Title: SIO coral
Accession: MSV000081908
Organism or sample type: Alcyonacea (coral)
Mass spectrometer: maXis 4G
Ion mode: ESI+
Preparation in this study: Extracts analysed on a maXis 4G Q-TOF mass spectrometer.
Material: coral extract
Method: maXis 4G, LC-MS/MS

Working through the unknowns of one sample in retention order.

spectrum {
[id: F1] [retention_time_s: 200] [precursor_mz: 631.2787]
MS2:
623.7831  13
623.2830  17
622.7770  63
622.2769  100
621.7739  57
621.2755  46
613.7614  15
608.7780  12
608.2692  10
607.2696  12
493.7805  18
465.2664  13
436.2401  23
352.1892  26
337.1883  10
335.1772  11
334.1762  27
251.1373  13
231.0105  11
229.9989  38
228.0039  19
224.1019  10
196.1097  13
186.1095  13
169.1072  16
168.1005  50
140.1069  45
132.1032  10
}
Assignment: Low-mass fragments fit 169.1072 C7H13N4O+, 140.1069 C8H14NO+. No formula scored well. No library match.

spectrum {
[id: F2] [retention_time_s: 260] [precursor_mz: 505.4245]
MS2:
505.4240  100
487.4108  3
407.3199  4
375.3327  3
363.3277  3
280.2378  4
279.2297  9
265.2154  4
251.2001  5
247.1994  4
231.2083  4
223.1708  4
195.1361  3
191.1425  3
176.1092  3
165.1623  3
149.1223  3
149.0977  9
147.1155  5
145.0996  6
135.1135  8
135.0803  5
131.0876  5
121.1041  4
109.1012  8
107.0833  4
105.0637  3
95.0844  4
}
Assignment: Best ion formula, uncertain: C32H57O4+.

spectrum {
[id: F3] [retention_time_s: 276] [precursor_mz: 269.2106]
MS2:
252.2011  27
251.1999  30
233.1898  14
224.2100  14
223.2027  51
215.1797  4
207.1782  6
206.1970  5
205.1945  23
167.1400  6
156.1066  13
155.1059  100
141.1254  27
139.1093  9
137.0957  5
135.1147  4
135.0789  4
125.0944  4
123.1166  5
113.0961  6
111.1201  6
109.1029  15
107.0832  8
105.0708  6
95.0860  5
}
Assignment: Best ion formula, uncertain: C16H29O3+. This spectrum alone may not be enough to confirm it.
Peak assignments: m/z 251.1999 C16H27O2+ loss of H2O; m/z 233.1898 C16H25O+ loss of 2 H2O; m/z 215.1797 C16H23+ loss of 3 H2O; m/z 205.1945 C15H25+ loss of CH2O2 + H2O; m/z 155.1059 C9H15O2+ loss of C7H14O; m/z 137.0957 C9H13O+ loss of C7H16O2; m/z 123.1166 C9H15+ loss of C7H14O3; m/z 113.0961 C7H13O+ loss of C9H16O2; m/z 95.0860 C7H11+ loss of C9H18O3
